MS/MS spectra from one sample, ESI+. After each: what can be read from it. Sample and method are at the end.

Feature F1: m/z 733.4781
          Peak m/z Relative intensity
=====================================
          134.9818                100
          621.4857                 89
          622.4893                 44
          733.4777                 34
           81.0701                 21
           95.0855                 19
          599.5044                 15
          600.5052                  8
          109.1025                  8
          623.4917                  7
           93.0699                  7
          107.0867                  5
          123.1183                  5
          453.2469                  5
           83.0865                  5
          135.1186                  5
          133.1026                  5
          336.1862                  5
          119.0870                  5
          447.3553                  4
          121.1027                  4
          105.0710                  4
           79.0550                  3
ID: [M+Na]+ of C40H71O8P; a weak lead is CCCCCC=CCC=CCCCCCCCC(=O)OCC(COP(=O)(O)OC)OC(=O)CCCCCCCC=CCC=CCCCCC or something close to it. Elutes at 349 s.
Peak assignments: 81.0701 C6H9+ | 83.0865 C6H11+ | 93.0699 C7H9+ | 95.0855 C7H11+ | 134.9818 CH5NaO4P+ | 733.4777 C40H71NaO8P+ precursor
Structure candidates for C40H71O8P [M+Na]+, most likely first: CCCCCC=CCC=CCCCCCCCC(=O)OCC(COP(=O)(O)OC)OC(=O)CCCCCCCC=CCC=CCCCCC, p=0.60 | CCC=CCC=CCC=CCCCCCCCCCC(=O)OC(COC(=O)CCCCCCCC=CCCCCCC)COP(=O)(O)OC, p=0.04 | not listed, p=0.36

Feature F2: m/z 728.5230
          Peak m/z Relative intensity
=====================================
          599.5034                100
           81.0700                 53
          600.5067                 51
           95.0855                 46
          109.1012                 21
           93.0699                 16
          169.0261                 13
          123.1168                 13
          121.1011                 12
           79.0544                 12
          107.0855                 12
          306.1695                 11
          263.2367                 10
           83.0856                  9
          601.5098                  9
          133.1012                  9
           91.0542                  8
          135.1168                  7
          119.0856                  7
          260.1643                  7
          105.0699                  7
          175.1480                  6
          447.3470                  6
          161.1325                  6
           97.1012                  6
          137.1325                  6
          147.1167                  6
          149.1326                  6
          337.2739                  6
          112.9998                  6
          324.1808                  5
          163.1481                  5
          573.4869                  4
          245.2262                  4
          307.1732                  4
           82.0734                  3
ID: Likely CCCCCC=CCC=CCCCCCCCC(=O)OCC(COP(=O)(O)OC)OC(=O)CCCCCCCC=CCC=CCCCCC or a close isomer (C40H71O8P, [M+NH4]+). Elutes at 350 s.
Peak assignments: 79.0544 C6H7+ | 81.0700 C6H9+ | 83.0856 C6H11+ | 91.0542 C7H7+ | 93.0699 C7H9+ | 95.0855 C7H11+ | 97.1012 C7H13+ | 105.0699 C8H9+ | 107.0855 C8H11+ | 109.1012 C8H13+ | 112.9998 CH6O4P+ | 119.0856 C9H11+ | 121.1011 C9H13+ | 123.1168 C9H15+ | 133.1012 C10H13+ | 135.1168 C10H15+ | 137.1325 C10H17+ | 147.1167 C11H15+ | 149.1326 C11H17+ | 161.1325 C12H17+ | 163.1481 C12H19+ | 169.0261 C4H10O5P+ | 175.1480 C13H19+ | 260.1643 C16H22NO2+ | 263.2367 C18H31O+ | 306.1695 C17H24NO4+ | 324.1808 C17H26NO5+ | 337.2739 C21H37O3+ | 447.3470 C28H47O4+ | 573.4869 C37H65O4+ | 599.5034 C39H67O4+
Structure candidates for C40H71O8P [M+NH4]+, most likely first: CCCCCC=CCC=CCCCCCCCC(=O)OCC(COP(=O)(O)OC)OC(=O)CCCCCCCC=CCC=CCCCCC, p=0.72 | CCC=CCC=CCC=CCCCCCCCCCC(=O)OC(COC(=O)CCCCCCCC=CCCCCCC)COP(=O)(O)OC, p=0.03 | not listed, p=0.25

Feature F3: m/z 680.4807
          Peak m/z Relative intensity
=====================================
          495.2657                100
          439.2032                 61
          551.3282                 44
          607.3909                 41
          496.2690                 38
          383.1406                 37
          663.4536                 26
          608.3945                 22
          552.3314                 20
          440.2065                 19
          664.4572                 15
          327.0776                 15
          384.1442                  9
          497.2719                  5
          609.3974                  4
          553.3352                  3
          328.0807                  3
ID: Likely Tris(2,4-di-tert-butylphenyl)phosphate, CC(C)(C)c1ccc(OP(=O)(Oc2ccc(C(C)(C)C)cc2C(C)(C)C)Oc2ccc(C(C)(C)C)cc2C(C)(C)C)c(C(C)(C)C)c1 (C42H63O4P, [M+NH4]+). Elutes at 351 s.
Peak assignments: 327.0776 C18H16O4P+ | 383.1406 C22H24O4P+ | 439.2032 C26H32O4P+ | 495.2657 C30H40O4P+ | 551.3282 C34H48O4P+ | 607.3909 C38H56O4P+ (loss of C4H11N) | 663.4536 C42H64O4P+ (loss of NH3)
Structure candidates for C42H63O4P [M+NH4]+, most likely first: Tris(2,4-di-tert-butylphenyl)phosphate, CC(C)(C)c1ccc(OP(=O)(Oc2ccc(C(C)(C)C)cc2C(C)(C)C)Oc2ccc(C(C)(C)C)cc2C(C)(C)C)c(C(C)(C)C)c1, p=0.86 | not listed, p=0.14

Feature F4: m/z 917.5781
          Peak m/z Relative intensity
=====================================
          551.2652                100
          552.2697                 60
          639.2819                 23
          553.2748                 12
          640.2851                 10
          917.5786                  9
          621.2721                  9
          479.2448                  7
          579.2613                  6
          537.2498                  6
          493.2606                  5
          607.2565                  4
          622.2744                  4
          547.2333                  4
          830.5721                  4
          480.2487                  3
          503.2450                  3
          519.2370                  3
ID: Tentative composition C56H77N4O7+. Elutes at 352 s.
Peak assignments: 537.2498 C32H33N4O4+ | 551.2652 C33H35N4O4+ | 552.2697 C30H38N3O7+ | 579.2613 C34H35N4O5+ | 607.2565 C35H35N4O6+ | 621.2721 C36H37N4O6+ | 639.2819 C36H39N4O7+ | 917.5786 C56H77N4O7+ precursor
Structure candidates for C56H76N4O7 [M+H]+, most likely first: C=Cc1c(C)c2cc3nc(c4c5nc(cc6[nH]c(cc1[nH]2)c(C)c6CC)C(C)=C5C(=O)OC4(OC)C(=O)OC)C(CCC(=O)OCC=C(C)CCCC(C)CCCC(C)CCCC(C)C)C3C, p=0.17 | C=Cc1c2[nH]c(c1C)C=C1N=C(C(=C(O)C(=O)OC)C3=NC(=CC4=NC(=C2)C(C)=C4CC)C(C)=C3C(=O)OC)C(CCC(=O)OCC=C(C)CCCC(C)CCCC(C)CCCC(C)C)C1C, p=0.06 | not listed, p=0.77

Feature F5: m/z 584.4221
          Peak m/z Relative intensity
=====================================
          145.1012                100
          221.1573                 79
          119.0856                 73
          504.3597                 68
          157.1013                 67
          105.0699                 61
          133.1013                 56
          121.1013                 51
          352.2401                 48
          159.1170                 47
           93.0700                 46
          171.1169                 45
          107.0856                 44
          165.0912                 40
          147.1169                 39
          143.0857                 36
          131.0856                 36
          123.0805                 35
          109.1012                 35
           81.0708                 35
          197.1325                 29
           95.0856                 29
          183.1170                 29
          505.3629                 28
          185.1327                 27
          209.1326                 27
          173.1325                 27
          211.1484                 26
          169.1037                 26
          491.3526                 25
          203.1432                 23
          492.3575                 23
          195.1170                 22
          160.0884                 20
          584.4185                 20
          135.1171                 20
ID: Fragments with one fitting formula: 173.1325 C13H17+, 171.1169 C13H15+, 159.1170 C12H15+, 157.1013 C12H13+, 147.1169 C11H15+, 145.1012 C11H13+, 143.0857 C11H11+, 135.1171 C10H15+, 133.1013 C10H13+, 131.0856 C10H11+, 121.1013 C9H13+, 119.0856 C9H11+, 109.1012 C8H13+, 107.0856 C8H11+, 105.0699 C8H9+, 95.0856 C7H11+, 93.0700 C7H9+, 81.0708 C6H9+. Elutes at 353 s.

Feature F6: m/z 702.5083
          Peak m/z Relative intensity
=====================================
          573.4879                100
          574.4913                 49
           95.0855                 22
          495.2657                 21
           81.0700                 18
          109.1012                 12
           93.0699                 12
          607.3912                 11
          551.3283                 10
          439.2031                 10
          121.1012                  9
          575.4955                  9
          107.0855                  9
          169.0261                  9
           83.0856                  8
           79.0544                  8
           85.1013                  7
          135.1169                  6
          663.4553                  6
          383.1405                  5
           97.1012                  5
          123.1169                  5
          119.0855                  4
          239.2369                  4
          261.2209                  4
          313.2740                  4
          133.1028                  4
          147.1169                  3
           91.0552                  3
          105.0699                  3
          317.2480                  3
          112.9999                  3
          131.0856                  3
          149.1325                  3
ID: Tentative composition C38H73NO8P+. Elutes at 355 s.
Peak assignments: 79.0544 C6H7+ | 81.0700 C6H9+ | 83.0856 C6H11+ | 85.1013 C6H13+ | 93.0699 C7H9+ | 95.0855 C7H11+ | 97.1012 C7H13+ | 107.0855 C8H11+ | 109.1012 C8H13+ | 119.0855 C9H11+ | 121.1012 C9H13+ | 123.1169 C9H15+ | 135.1169 C10H15+ | 169.0261 C4H10O5P+ | 573.4879 C37H65O4+
Structure candidates for C38H69O8P [M+NH4]+, most likely first: CCC=CCC=CCC=CCCCCCCCC(=O)OC(COC(=O)CCCCCCCCCCCCCCC)COP(=O)(O)OC, p=0.13 | not listed, p=0.87

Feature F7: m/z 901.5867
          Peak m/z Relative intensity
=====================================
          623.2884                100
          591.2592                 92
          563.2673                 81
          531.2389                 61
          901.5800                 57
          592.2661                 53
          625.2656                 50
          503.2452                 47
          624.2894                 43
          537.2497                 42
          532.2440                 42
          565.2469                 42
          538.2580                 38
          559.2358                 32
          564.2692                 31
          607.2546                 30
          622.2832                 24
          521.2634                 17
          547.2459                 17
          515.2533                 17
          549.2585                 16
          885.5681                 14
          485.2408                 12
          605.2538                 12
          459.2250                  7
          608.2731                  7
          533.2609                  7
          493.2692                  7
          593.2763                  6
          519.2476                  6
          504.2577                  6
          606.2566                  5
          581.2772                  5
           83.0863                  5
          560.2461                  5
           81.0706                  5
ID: Tentative composition C56H77N4O6+. Elutes at 355 s.
Peak assignments: 81.0706 C6H9+ | 83.0863 C6H11+ | 459.2250 C23H31N4O6+ | 493.2692 C29H37N2O5+ | 515.2533 C31H35N2O5+ | 519.2476 C30H35N2O6+ | 521.2634 C30H37N2O6+ | 531.2389 C33H31N4O3+ | 532.2440 C30H34N3O6+ | 537.2497 C32H33N4O4+ | 538.2580 C34H36NO5+ | 547.2459 C36H35O5+ | 559.2358 C34H31N4O4+ | 560.2461 C36H34NO5+ | 563.2673 C34H35N4O4+ | 565.2469 C33H33N4O5+ | 581.2772 C34H37N4O5+ | 591.2592 C35H35N4O5+ | 592.2661 C37H38NO6+ | 593.2763 C35H37N4O5+ | 605.2538 C36H35N3O6+• | 607.2546 C35H35N4O6+ | 608.2731 C36H38N3O6+ | 623.2884 C36H39N4O6+ | 885.5681 C56H75N3O6+• | 901.5800 C56H77N4O6+ precursor
Structure candidates for C56H76N4O6 [M+H]+, most likely first: C=CC1=C(C)C2=NC1=CC1=NC(=CC3=C(C)C4=C(O)C(OC)(C(=O)OC)C(=C5NC(=C2)C(C)C5CCC(=O)OCC=C(C)CCCC(C)CCCC(C)CCCC(C)C)C4=N3)C(CC)=C1C, p=0.19 | not listed, p=0.81

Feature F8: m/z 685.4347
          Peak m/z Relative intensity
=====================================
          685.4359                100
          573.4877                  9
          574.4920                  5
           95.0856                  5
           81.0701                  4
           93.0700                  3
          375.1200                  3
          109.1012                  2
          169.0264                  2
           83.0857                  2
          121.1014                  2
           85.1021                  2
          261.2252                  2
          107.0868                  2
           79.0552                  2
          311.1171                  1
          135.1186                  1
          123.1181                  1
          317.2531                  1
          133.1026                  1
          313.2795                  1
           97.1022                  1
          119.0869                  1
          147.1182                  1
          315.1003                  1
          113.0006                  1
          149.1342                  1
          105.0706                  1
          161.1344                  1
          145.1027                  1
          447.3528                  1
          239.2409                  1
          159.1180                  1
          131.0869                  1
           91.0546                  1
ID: The ion is C42H63NaO4P+. This ion alone may not settle the call. Elutes at 356 s.

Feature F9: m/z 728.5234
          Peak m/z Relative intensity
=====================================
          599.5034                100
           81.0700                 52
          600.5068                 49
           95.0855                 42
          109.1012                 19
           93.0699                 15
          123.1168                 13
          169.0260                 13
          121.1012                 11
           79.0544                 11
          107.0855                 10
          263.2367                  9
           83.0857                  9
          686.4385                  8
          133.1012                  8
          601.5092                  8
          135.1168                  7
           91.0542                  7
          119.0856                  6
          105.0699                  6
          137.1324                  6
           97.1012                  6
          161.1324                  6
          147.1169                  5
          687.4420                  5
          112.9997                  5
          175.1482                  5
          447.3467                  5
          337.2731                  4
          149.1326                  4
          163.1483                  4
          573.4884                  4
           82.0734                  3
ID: Likely CCCCCC=CCC=CCCCCCCCC(=O)OCC(COP(=O)(O)OC)OC(=O)CCCCCCCC=CCC=CCCCCC or a close isomer (C40H71O8P, [M+NH4]+). Elutes at 356 s.
Peak assignments: 79.0544 C6H7+ | 81.0700 C6H9+ | 83.0857 C6H11+ | 91.0542 C7H7+ | 93.0699 C7H9+ | 95.0855 C7H11+ | 97.1012 C7H13+ | 105.0699 C8H9+ | 107.0855 C8H11+ | 109.1012 C8H13+ | 112.9997 CH6O4P+ | 119.0856 C9H11+ | 121.1012 C9H13+ | 123.1168 C9H15+ | 133.1012 C10H13+ | 135.1168 C10H15+ | 137.1324 C10H17+ | 147.1169 C11H15+ | 149.1326 C11H17+ | 161.1324 C12H17+ | 169.0260 C4H10O5P+ | 175.1482 C13H19+ | 263.2367 C18H31O+ | 337.2731 C21H37O3+ | 447.3467 C28H47O4+ | 599.5034 C39H67O4+
Structure candidates for C40H71O8P [M+NH4]+, most likely first: CCCCCC=CCC=CCCCCCCCC(=O)OCC(COP(=O)(O)OC)OC(=O)CCCCCCCC=CCC=CCCCCC, p=0.72 | CCC=CCC=CCC=CCCCCCCCCCC(=O)OC(COC(=O)CCCCCCCC=CCCCCCC)COP(=O)(O)OC, p=0.03 | not listed, p=0.25

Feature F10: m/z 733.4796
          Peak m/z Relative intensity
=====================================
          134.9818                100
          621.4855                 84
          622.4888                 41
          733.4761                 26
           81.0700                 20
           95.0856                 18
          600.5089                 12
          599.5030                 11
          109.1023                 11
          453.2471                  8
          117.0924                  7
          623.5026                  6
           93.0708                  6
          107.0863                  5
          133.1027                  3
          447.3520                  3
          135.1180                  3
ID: [M+Na]+ of C40H71O8P; a weak lead is CCCCCC=CCC=CCCCCCCCC(=O)OCC(COP(=O)(O)OC)OC(=O)CCCCCCCC=CCC=CCCCCC or something close to it. This scan alone may not settle the call. Elutes at 357 s.
Peak assignments: 81.0700 C6H9+ | 93.0708 C7H9+ | 95.0856 C7H11+ | 107.0863 C8H11+ | 134.9818 CH5NaO4P+ | 623.5026 C39H68NaO4+ | 733.4761 C40H71NaO8P+ precursor
Structure candidates for C40H71O8P [M+Na]+, most likely first: CCCCCC=CCC=CCCCCCCCC(=O)OCC(COP(=O)(O)OC)OC(=O)CCCCCCCC=CCC=CCCCCC, p=0.58 | CCC=CCC=CCC=CCCCCCCCCCC(=O)OC(COC(=O)CCCCCCCC=CCCCCCC)COP(=O)(O)OC, p=0.03 | not listed, p=0.39

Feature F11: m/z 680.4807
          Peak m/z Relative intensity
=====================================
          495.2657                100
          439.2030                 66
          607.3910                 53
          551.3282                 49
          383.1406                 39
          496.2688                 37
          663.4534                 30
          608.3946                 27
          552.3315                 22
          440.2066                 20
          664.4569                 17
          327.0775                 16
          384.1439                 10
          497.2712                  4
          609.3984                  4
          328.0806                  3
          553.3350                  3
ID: Likely Tris(2,4-di-tert-butylphenyl)phosphate, CC(C)(C)c1ccc(OP(=O)(Oc2ccc(C(C)(C)C)cc2C(C)(C)C)Oc2ccc(C(C)(C)C)cc2C(C)(C)C)c(C(C)(C)C)c1 (C42H63O4P, [M+NH4]+). Class: Organic phosphoric acids and derivatives. Elutes at 357 s.
Peak assignments: 327.0775 C18H16O4P+ | 383.1406 C22H24O4P+ | 439.2030 C26H32O4P+ | 495.2657 C30H40O4P+ | 551.3282 C34H48O4P+ | 607.3910 C38H56O4P+ (loss of C4H11N) | 663.4534 C42H64O4P+ (loss of NH3)
Structure candidates for C42H63O4P [M+NH4]+, most likely first: Tris(2,4-di-tert-butylphenyl)phosphate, CC(C)(C)c1ccc(OP(=O)(Oc2ccc(C(C)(C)C)cc2C(C)(C)C)Oc2ccc(C(C)(C)C)cc2C(C)(C)C)c(C(C)(C)C)c1, p=0.86 | not listed, p=0.14

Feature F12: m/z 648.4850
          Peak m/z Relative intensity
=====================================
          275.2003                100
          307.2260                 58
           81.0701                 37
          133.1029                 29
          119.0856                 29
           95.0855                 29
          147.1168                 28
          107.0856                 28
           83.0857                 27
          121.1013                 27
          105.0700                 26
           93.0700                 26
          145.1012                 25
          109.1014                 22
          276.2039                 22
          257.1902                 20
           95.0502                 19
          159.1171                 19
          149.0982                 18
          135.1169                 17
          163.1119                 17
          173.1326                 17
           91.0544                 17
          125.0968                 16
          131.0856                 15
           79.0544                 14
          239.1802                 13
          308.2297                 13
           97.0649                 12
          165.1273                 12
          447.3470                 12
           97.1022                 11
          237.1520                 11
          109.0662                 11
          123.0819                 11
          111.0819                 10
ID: Fragments with one fitting formula: 173.1326 C13H17+, 159.1171 C12H15+, 147.1168 C11H15+, 145.1012 C11H13+, 135.1169 C10H15+, 131.0856 C10H11+, 125.0968 C8H13O+, 121.1013 C9H13+, 119.0856 C9H11+, 109.1014 C8H13+, 107.0856 C8H11+, 105.0700 C8H9+, 97.1022 C7H13+, 95.0855 C7H11+, 95.0502 C6H7O+, 93.0700 C7H9+, 91.0544 C7H7+, 83.0857 C6H11+, 81.0701 C6H9+, 79.0544 C6H7+. Possible markers: 91.0544 (benzyl or tropylium). Elutes at 357 s.

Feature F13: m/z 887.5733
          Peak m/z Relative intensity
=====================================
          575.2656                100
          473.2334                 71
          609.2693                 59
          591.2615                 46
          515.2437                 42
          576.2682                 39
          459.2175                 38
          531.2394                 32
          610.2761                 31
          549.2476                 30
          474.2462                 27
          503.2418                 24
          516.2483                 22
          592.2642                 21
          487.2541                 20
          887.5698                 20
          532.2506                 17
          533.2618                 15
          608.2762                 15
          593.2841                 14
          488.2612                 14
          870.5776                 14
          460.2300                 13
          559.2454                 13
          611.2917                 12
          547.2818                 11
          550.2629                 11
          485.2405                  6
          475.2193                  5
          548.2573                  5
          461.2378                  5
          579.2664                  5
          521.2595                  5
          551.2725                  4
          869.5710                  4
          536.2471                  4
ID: Tentative composition C55H75N4O6+. Elutes at 359 s.
Peak assignments: 460.2300 C32H30NO2+ | 461.2378 C23H33N4O6+ | 474.2462 C24H34N4O6+• | 475.2193 C35H27N2+ | 487.2541 C25H35N4O6+ | 488.2612 C34H34NO2+ | 516.2483 C30H34N3O5+ | 531.2394 C33H31N4O3+ | 532.2506 C35H34NO4+ | 533.2618 C31H37N2O6+ | 548.2573 C34H34N3O4+ | 549.2476 C33H33N4O4+ | 559.2454 C37H35O5+ | 575.2656 C35H35N4O4+ | 591.2615 C35H35N4O5+ | 608.2762 C36H38N3O6+ | 609.2693 C35H37N4O6+ | 610.2761 C35H38N4O6+• | 887.5698 C55H75N4O6+ precursor

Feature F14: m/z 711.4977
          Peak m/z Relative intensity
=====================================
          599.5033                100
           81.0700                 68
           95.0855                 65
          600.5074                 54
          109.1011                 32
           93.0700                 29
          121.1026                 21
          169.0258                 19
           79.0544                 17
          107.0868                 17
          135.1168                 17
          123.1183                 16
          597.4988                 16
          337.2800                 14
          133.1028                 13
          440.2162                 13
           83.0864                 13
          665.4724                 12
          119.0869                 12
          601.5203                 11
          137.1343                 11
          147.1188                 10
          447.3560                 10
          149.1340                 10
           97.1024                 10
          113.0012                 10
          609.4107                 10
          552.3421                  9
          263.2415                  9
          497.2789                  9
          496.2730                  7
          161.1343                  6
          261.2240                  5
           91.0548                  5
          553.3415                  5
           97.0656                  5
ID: [M+H]+ of C40H71O8P; a weak lead is CCCCCC=CCC=CCCCCCCCC(=O)OCC(COP(=O)(O)OC)OC(=O)CCCCCCCC=CCC=CCCCCC or something close to it. Elutes at 359 s.
Peak assignments: 79.0544 C6H7+ | 81.0700 C6H9+ | 83.0864 C6H11+ | 91.0548 C7H7+ | 93.0700 C7H9+ | 95.0855 C7H11+ | 97.0656 C6H9O+ | 109.1011 C8H13+ | 135.1168 C10H15+ | 169.0258 C4H10O5P+ | 597.4988 C36H70O4P+ | 599.5033 C39H67O4+ | 601.5203 C39H69O4+ | 609.4107 C38H58O4P+
Structure candidates for C40H71O8P [M+H]+, most likely first: CCCCCC=CCC=CCCCCCCCC(=O)OCC(COP(=O)(O)OC)OC(=O)CCCCCCCC=CCC=CCCCCC, p=0.54 | not listed, p=0.46

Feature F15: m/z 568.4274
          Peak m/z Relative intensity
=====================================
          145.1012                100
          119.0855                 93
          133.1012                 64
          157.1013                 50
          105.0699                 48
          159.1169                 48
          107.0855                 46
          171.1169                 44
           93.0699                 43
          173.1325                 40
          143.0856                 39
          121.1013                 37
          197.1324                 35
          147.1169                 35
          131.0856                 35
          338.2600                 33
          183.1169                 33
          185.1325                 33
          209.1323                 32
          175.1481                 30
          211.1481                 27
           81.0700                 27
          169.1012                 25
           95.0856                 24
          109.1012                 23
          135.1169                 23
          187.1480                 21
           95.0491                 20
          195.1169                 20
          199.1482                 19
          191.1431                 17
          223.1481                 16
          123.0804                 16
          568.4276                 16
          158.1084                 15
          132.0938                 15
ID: Fragments with one fitting formula: 173.1325 C13H17+, 171.1169 C13H15+, 169.1012 C13H13+, 159.1169 C12H15+, 157.1013 C12H13+, 147.1169 C11H15+, 145.1012 C11H13+, 143.0856 C11H11+, 135.1169 C10H15+, 133.1012 C10H13+, 131.0856 C10H11+, 121.1013 C9H13+, 119.0855 C9H11+, 109.1012 C8H13+, 107.0855 C8H11+, 105.0699 C8H9+, 95.0856 C7H11+, 93.0699 C7H9+, 81.0700 C6H9+. Formula candidates: C36H59NO2P+ 0.09. Elutes at 360 s.

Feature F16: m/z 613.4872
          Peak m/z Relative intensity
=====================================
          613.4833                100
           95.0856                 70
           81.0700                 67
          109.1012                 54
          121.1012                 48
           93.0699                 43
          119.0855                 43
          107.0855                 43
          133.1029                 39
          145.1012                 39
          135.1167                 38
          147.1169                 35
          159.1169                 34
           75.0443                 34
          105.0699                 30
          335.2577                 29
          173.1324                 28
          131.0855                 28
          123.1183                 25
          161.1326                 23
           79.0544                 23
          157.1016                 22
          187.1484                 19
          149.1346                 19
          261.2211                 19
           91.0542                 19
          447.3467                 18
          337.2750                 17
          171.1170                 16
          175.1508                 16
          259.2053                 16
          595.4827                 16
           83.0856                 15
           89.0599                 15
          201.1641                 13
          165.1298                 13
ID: Tentative composition C39H65O5+. Elutes at 360 s.
Peak assignments: 75.0443 C3H7O2+ | 79.0544 C6H7+ | 81.0700 C6H9+ | 83.0856 C6H11+ | 91.0542 C7H7+ | 93.0699 C7H9+ | 95.0856 C7H11+ | 105.0699 C8H9+ | 107.0855 C8H11+ | 109.1012 C8H13+ | 119.0855 C9H11+ | 121.1012 C9H13+ | 131.0855 C10H11+ | 135.1167 C10H15+ | 145.1012 C11H13+ | 147.1169 C11H15+ | 157.1016 C12H13+ | 159.1169 C12H15+ | 161.1326 C12H17+ | 171.1170 C13H15+ | 173.1324 C13H17+ | 187.1484 C14H19+ | 201.1641 C15H21+ | 259.2053 C18H27O+ | 261.2211 C18H29O+ | 335.2577 C21H35O3+ | 337.2750 C21H37O3+ | 447.3467 C28H47O4+ | 613.4833 C39H65O5+ precursor

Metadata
Sample origin: Zea mays
Instrument: Q-Exactive
Preparation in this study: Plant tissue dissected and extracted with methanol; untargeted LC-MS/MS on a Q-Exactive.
Treatment: untreated control
Material: corn plant tissue
Extract: methanol
Title: Corn-Bacillus Interaction V
Accession: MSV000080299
